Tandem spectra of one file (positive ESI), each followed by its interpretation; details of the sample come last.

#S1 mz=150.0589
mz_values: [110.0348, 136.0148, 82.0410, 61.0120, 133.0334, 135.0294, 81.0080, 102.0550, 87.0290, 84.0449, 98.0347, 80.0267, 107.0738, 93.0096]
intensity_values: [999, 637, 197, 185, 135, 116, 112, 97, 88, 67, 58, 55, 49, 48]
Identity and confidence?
Best ion formula, uncertain: C5H12NO2S+. Much of the strong signal is not assigned to this ion. Retention time: 19 s.

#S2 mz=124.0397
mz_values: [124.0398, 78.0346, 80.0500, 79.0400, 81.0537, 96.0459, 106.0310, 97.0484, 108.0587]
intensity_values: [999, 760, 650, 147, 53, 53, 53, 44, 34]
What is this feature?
Assigned ions: 80.0500 C5H6N+, 78.0346 C5H4N+. [M+H]+ of C6H5NO2, probably nicotinic acid, O=C(O)c1cccnc1. Class: Pyridines and derivatives. Estimated probability 0.89. Retention time: 19 s.
Possible structures for C6H5NO2 [M+H]+ (probability): nicotinic acid, O=C(O)c1cccnc1 89%; other 11%

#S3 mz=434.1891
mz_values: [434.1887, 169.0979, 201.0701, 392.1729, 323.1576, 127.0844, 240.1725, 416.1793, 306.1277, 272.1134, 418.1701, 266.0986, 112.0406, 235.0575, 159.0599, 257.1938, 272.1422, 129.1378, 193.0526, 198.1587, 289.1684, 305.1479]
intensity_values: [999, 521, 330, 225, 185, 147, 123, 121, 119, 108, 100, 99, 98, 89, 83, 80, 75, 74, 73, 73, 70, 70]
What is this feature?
Main product ions: 416.1793 C17H30N5O3S2+, 323.1576 C12H27N4O2S2+, 306.1277 C15H20N3O2S+, 169.0979 C8H13N2O2+. Best ion formula, uncertain: C17H32N5O4S2+. Estimated probability 0.53. Retention time: 28 s.

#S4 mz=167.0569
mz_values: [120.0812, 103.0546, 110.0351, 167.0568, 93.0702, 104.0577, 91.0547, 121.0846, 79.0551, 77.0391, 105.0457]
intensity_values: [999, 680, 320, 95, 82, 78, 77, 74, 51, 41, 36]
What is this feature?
The ion is C6H7N4O2+. Much of the strong signal is not assigned to this ion. Retention time: 28 s.

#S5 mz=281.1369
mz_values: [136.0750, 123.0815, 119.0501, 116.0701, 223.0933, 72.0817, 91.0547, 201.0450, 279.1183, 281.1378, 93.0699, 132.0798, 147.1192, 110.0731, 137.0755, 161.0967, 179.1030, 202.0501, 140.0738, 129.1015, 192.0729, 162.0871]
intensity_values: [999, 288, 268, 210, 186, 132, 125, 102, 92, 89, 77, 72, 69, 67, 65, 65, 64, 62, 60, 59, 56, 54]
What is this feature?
Best ion formula, uncertain: C13H22NaO5+. Another ion of the same compound would help confirm this. Much of the strong signal is not assigned to this ion. Retention time: 41 s.

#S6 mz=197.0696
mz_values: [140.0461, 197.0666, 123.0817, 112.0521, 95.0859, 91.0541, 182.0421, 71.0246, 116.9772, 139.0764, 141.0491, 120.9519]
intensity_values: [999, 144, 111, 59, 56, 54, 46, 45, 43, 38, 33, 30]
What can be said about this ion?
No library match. Formula: undetermined. Low-mass fragments fit 91.0541 C7H7+. Retention time: 55 s.

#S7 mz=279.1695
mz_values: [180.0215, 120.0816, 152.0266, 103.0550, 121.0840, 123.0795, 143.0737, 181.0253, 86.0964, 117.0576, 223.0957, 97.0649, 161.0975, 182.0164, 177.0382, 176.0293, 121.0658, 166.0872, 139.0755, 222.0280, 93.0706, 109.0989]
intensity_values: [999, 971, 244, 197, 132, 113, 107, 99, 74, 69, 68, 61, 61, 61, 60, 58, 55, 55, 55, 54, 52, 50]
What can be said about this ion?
Best ion formula, uncertain: C15H23N2O3+. Estimated probability 0.69. Retention time: 212 s.

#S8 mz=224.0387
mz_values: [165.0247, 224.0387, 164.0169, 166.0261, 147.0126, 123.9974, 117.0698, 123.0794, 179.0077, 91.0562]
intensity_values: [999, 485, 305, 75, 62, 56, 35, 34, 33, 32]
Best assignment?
Best ion formula, uncertain: C10H10NO3S+. The call may need more than this one scan. Estimated probability 0.68. Retention time: 215 s.

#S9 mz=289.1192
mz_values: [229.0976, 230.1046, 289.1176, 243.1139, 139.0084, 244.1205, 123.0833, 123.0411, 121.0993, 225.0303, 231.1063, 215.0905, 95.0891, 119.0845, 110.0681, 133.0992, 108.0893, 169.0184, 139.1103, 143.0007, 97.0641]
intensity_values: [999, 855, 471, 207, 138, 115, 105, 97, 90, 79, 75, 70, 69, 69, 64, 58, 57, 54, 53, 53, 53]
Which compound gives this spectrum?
Ion C15H17N2O4+, likely [M+H]+ of C15H16N2O4; structure open. A better scan would help confirm this. Estimated probability 0.74. Retention time: 216 s.

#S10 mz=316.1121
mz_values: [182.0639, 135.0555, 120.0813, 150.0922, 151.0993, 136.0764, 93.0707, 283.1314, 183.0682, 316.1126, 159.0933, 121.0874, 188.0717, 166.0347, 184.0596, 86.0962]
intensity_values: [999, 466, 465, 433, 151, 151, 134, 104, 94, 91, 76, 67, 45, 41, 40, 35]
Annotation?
Fragment formulas: 182.0639 C9H12NOS+, 150.0922 C9H12NO+, 135.0555 C7H7N2O+, 120.0813 C8H10N+. [M+H]+ of C16H17N3O2S, probably 5-O-Desmethyl Omeprazole Sulfide, COc1c(C)cnc(CSc2nc3ccc(O)cc3[nH]2)c1C. Class: Benzimidazoles. Estimated probability 0.75. Retention time: 219 s.
Possible structures for C16H17N3O2S [M+H]+ (probability): 5-O-Desmethyl Omeprazole Sulfide, COc1c(C)cnc(CSc2nc3ccc(O)cc3[nH]2)c1C 75%; other 25%

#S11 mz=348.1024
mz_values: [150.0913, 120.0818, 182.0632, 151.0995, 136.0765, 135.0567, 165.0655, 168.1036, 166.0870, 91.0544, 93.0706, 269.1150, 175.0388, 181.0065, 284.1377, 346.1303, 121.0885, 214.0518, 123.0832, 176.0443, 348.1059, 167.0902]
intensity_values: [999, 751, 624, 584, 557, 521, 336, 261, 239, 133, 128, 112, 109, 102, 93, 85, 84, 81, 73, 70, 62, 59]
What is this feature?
[M+H]+ of C16H17N3O4S, probably COc1c(C)cnc(CS(=O)(=O)c2nc3ccc(O)cc3[nH]2)c1C. Class: Benzimidazoles. Estimated probability 0.75. Retention time: 222 s.
Possible structures for C16H17N3O4S [M+H]+ (probability): COc1c(C)cnc(CS(=O)(=O)c2nc3ccc(O)cc3[nH]2)c1C 75%; other 25%

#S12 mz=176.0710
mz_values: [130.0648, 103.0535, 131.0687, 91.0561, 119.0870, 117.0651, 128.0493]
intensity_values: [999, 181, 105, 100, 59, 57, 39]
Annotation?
Best ion formula, uncertain: C10H10NO2+. The call may need more than this one scan. Estimated probability 0.63. Retention time: 232 s.
Possible structures for C10H9NO2 [M+H]+ (probability): Indole-3-acetic acid, O=C(O)Cc1c[nH]c2ccccc12 38%; other 62%

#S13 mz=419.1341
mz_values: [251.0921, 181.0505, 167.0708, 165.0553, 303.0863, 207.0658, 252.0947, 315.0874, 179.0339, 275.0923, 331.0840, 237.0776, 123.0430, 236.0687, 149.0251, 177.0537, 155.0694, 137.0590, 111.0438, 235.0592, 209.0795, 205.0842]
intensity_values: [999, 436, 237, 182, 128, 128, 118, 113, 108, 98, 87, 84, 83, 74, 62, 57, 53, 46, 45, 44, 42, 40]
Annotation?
Ion C21H23O9+, likely [M+H]+ of C21H22O9; structure open. Estimated probability 0.86. Retention time: 240 s.

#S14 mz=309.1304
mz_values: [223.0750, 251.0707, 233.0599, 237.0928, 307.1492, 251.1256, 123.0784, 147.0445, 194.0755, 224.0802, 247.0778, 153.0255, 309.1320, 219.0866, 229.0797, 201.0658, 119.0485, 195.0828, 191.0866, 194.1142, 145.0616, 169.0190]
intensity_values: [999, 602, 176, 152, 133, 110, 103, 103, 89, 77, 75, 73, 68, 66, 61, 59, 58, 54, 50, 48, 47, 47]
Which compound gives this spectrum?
Best ion formula, uncertain: C11H21N2O8+. The call may need more than this one scan. Much of the strong signal is not assigned to this ion. Retention time: 244 s.

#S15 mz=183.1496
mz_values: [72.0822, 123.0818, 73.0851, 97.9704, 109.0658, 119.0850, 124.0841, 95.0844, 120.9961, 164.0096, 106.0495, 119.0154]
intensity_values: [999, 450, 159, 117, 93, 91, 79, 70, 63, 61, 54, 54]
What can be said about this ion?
Best ion formula, uncertain: C10H19N2O+. The call may need more than this one scan. Retention time: 245 s.

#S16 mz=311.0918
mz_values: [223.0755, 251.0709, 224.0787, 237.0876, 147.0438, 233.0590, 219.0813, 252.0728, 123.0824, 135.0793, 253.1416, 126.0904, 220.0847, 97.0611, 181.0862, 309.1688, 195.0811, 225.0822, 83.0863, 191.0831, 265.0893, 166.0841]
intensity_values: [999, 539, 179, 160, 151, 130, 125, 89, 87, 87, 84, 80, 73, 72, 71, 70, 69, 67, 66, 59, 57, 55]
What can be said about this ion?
Best ion formula, uncertain: C18H15O5+. The call may need more than this one scan. Estimated probability 0.57. Retention time: 246 s.

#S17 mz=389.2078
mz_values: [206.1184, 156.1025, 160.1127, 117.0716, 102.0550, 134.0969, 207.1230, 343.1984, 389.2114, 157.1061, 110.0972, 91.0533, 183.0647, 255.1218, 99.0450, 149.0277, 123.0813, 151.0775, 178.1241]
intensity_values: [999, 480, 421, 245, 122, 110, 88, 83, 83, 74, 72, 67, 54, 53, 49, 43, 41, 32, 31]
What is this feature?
Fragment formulas: 206.1184 C12H16NO2+, 160.1127 C11H14N+, 156.1025 C8H14NO2+, 102.0550 C4H8NO2+. [M+H]+ of C21H28N2O5; probably CC(NC(CCc1ccccc1)C(=O)O)C(=O)N1C(C(=O)O)CC2CCCC21 or a near isomer. Class: Carboxylic acids and derivatives. Estimated probability 0.71. Retention time: 253 s.
Possible structures for C21H28N2O5 [M+H]+ (probability): CC(NC(CCc1ccccc1)C(=O)O)C(=O)N1C(C(=O)O)CC2CCCC21 71%; zabiciprilat, CC(NC(CCc1ccccc1)C(=O)O)C(=O)N1C2CCC(CC2)C1C(=O)O 10%; other 19%

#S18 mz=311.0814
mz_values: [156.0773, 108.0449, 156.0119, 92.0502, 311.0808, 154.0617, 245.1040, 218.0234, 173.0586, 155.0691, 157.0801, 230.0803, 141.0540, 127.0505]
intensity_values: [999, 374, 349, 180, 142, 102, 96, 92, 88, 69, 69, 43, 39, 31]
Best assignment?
Fragment formulas: 156.0773 C6H10N3O2+, 156.0119 C6H6NO2S+, 108.0449 C6H6NO+. [M+H]+ of C12H14N4O4S, probably Sulfadimethoxine, COc1cc(NS(=O)(=O)c2ccc(N)cc2)nc(OC)n1. Class: Benzene and substituted derivatives. Estimated probability 0.79. Retention time: 261 s.
Possible structures for C12H14N4O4S [M+H]+ (probability): Sulfadimethoxine, COc1cc(NS(=O)(=O)c2ccc(N)cc2)nc(OC)n1 79%; sulphamoprine, COc1cc(OC)nc(NS(=O)(=O)c2ccc(N)cc2)n1 9%; Sulfadoxine, COc1ncnc(NS(=O)(=O)c2ccc(N)cc2)c1OC 5%; other 7%

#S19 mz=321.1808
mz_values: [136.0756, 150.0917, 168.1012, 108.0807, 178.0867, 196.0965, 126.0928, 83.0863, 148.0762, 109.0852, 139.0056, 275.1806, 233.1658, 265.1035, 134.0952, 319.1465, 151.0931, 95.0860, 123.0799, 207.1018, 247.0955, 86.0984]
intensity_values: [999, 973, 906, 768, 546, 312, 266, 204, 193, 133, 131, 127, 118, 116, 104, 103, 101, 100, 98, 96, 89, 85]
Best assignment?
Peaks explained: 150.0917 C9H12NO+, 136.0756 C8H10NO+, 108.0807 C7H10N+. Ion C17H25N2O4+, likely [M+H]+ of C17H24N2O4; structure open. Estimated probability 0.87. Retention time: 268 s.

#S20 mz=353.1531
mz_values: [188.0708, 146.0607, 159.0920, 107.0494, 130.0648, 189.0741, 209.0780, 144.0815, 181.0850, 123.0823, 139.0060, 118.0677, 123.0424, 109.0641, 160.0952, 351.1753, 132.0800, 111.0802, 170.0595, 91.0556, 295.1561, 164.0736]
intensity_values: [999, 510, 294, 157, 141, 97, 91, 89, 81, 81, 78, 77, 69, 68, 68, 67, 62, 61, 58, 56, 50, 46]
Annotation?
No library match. Formula: undetermined. Low-mass fragments fit 159.0920 C10H11N2+, 144.0815 C10H10N+, 130.0648 C9H8N+. Often a marker: 159.0920 (tryptophan immonium); isomers are possible. Retention time: 273 s.

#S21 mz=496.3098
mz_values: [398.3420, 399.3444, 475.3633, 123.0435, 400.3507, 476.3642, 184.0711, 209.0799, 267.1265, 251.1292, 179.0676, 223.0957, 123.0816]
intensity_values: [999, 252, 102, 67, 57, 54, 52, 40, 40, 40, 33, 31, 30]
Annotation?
Fragments: 398.3420 C27H44NO+, 267.1265 C11H23O5S+. Best ion formula, uncertain: C27H46NO5S+. Estimated probability 0.52. Retention time: 275 s.

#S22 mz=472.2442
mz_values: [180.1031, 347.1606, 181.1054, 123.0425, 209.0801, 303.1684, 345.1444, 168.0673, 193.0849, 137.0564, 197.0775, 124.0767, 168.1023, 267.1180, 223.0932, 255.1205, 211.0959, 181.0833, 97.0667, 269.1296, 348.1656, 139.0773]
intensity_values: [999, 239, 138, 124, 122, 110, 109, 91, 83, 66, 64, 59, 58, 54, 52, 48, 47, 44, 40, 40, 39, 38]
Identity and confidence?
Best ion formula, uncertain: C25H34N3O6+. Estimated probability 0.52. Retention time: 276 s.

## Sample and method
Species named by the depositors: Homo sapiens
Instrument: maXis
Method: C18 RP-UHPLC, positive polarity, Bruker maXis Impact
Extract: ethanol
Project: CIAO C18-LC-MS/MS Positive Polarity
